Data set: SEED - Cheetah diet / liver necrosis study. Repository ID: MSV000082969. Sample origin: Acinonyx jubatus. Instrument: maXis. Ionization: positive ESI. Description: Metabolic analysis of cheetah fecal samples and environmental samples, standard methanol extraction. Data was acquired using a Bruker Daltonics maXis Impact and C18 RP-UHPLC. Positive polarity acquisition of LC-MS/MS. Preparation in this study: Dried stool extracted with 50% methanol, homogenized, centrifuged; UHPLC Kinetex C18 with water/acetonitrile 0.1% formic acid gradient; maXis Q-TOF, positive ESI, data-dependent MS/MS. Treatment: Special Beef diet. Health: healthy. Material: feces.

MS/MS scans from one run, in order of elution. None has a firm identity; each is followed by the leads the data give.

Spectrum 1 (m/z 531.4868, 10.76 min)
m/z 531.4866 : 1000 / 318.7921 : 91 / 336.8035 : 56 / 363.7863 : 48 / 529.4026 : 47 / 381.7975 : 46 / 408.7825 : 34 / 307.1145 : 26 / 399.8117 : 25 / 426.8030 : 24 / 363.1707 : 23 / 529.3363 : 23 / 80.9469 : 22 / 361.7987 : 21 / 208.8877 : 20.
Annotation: Ion formula C32H64N2NaO2+; adduct and structure open. This ion alone may not settle the call.

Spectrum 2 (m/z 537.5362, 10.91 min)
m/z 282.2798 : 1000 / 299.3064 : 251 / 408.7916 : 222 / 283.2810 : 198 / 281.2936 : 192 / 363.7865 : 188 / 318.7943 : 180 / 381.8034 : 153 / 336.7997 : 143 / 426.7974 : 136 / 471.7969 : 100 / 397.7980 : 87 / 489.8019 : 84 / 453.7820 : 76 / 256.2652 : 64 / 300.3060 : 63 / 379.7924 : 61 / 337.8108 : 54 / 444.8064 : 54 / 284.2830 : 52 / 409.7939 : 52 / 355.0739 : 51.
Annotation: [M+H]+ of C34H68N2O2; a weak lead is N-[2-(hexadecanoylamino)ethyl]hexadecanamide, CCCCCCCCCCCCCCCC(=O)NCCNC(=O)CCCCCCCCCCCCCCC or something close to it.

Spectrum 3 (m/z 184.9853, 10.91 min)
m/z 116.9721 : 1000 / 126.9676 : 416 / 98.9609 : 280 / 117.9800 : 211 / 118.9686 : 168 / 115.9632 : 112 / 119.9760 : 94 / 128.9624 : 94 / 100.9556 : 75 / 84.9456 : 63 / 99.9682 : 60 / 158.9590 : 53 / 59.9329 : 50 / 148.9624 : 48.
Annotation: Reads as inorganic or metal-containing ion. Estimated probability 0.80.

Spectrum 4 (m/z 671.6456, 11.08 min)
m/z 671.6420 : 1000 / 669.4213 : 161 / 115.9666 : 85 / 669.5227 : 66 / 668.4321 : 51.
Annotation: Ion formula probably C42H84N2NaO2+. This ion alone may not settle the call.

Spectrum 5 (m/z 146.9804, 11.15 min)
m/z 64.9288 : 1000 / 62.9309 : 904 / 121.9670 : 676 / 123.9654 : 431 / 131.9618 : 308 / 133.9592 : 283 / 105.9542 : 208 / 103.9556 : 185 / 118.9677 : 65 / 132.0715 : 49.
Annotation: Reads as inorganic or metal-containing ion. Estimated probability 0.80.

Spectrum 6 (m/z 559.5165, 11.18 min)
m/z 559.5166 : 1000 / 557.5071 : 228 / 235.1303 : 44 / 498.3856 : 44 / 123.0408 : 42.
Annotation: Reads as inorganic or metal-containing ion. This scan alone may not settle the call. Estimated probability 0.78.

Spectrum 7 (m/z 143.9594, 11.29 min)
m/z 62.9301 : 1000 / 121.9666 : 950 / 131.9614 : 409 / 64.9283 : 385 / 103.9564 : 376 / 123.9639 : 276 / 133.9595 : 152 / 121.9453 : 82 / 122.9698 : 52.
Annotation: Reads as inorganic or metal-containing ion. Estimated probability 0.80.

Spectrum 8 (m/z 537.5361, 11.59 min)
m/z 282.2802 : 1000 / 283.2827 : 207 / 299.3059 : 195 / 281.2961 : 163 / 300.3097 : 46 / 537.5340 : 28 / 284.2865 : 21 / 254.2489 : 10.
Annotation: [M+H]+ of C34H68N2O2; a weak lead is N-[2-(hexadecanoylamino)ethyl]hexadecanamide, CCCCCCCCCCCCCCCC(=O)NCCNC(=O)CCCCCCCCCCCCCCC or something close to it. Likely class: Fatty Acyls. Estimated probability 0.68.
Ranked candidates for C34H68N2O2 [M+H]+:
- 0.68 N-[2-(hexadecanoylamino)ethyl]hexadecanamide, CCCCCCCCCCCCCCCC(=O)NCCNC(=O)CCCCCCCCCCCCCCC
- 0.32 not listed

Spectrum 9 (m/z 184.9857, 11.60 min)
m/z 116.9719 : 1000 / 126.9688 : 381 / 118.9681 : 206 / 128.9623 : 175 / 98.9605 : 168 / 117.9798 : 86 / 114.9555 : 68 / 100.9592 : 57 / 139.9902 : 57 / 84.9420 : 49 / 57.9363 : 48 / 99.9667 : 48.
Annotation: Reads as inorganic or metal-containing ion. Estimated probability 0.80.

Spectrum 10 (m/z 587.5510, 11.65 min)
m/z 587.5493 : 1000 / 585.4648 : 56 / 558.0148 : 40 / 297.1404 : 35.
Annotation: Reads as inorganic or metal-containing ion. This scan alone may not settle the call. Estimated probability 0.74.

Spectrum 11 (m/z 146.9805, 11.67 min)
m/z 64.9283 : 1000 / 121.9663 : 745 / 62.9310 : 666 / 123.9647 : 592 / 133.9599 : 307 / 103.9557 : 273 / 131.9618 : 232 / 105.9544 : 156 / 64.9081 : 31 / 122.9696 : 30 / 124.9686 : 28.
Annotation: Reads as inorganic or metal-containing ion. Estimated probability 0.80.

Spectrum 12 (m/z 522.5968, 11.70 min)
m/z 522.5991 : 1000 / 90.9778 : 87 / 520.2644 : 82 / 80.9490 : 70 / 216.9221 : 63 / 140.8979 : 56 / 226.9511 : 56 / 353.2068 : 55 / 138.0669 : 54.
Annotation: Reads as inorganic or metal-containing ion. Estimated probability 0.80.

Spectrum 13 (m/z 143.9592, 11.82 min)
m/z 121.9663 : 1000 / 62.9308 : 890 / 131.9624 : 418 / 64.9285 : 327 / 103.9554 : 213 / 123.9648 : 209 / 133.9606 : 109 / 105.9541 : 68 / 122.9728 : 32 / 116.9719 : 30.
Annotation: Reads as inorganic or metal-containing ion. Estimated probability 0.80.

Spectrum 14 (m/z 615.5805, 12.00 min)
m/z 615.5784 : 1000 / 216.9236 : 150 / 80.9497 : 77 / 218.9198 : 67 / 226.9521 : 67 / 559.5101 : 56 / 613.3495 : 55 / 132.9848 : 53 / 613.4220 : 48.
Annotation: Reads as inorganic or metal-containing ion. Estimated probability 0.80.

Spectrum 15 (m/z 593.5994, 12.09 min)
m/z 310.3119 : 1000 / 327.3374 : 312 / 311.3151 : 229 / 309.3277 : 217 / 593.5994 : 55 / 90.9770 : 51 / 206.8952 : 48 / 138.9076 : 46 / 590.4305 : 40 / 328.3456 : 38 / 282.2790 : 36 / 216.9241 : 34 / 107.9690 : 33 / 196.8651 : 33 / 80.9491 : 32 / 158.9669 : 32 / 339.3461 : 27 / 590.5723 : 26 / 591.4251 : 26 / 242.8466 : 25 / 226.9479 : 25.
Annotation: Tentative formulas, best first: C38H77N2O2+ (44% of fragment height).

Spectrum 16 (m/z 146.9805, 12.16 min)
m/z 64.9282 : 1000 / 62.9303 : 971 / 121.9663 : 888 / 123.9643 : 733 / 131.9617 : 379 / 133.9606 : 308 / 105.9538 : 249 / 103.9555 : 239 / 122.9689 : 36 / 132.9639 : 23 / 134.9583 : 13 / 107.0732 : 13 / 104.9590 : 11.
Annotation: Reads as inorganic or metal-containing ion. Estimated probability 0.80.

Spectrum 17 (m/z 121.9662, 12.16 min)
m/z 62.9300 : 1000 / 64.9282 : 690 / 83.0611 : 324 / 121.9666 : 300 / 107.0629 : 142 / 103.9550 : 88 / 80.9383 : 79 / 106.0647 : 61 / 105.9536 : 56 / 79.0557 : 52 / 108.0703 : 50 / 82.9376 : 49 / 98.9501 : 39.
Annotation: Reads as inorganic or metal-containing ion. Estimated probability 0.80.

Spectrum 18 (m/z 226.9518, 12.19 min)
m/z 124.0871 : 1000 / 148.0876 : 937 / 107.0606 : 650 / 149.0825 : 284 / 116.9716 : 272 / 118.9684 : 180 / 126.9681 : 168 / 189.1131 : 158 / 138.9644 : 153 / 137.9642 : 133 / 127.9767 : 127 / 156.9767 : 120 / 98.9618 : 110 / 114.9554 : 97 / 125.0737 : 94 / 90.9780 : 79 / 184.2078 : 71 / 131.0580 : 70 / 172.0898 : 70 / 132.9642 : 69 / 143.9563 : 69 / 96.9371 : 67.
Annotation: Reads as inorganic or metal-containing ion. This scan alone may not settle the call. Estimated probability 0.78.

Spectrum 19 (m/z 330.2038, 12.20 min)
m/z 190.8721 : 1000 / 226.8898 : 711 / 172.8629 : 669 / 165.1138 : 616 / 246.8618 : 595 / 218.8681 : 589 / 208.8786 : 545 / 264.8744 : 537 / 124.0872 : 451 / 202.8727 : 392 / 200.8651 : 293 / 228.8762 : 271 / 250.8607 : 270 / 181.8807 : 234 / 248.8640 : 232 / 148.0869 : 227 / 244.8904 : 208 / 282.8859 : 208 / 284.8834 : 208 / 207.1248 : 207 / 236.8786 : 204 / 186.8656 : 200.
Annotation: By mass alone: 165.1138 C8H13N4+, 124.0872 C6H10N3+.

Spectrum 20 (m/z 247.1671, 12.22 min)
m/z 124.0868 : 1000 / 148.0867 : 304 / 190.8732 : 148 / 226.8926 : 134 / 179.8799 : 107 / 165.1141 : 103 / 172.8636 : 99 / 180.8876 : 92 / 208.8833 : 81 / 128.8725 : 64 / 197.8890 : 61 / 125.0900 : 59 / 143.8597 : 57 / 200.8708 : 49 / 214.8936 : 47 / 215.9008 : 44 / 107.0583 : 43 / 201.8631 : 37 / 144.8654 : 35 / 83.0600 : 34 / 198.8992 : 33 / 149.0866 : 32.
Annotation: Ion formula probably C12H19N6+. This scan alone may not settle the call. Estimated probability 0.85.

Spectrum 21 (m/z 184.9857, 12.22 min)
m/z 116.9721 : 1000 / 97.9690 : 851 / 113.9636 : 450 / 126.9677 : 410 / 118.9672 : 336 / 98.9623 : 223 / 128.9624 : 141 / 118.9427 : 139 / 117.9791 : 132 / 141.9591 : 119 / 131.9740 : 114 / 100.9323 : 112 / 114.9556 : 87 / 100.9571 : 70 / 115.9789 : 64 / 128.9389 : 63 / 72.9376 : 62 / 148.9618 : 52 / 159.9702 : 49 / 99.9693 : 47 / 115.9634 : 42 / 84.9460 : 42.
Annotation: Reads as inorganic or metal-containing ion. Estimated probability 0.80.

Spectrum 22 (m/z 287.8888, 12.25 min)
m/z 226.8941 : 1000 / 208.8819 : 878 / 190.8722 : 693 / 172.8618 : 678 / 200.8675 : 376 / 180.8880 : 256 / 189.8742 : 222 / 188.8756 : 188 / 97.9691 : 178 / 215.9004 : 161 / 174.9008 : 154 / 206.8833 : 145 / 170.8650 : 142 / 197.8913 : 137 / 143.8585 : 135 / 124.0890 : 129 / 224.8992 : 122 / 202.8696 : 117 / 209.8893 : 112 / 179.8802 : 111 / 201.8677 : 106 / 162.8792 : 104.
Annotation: Reads as inorganic or metal-containing ion. Estimated probability 0.80.
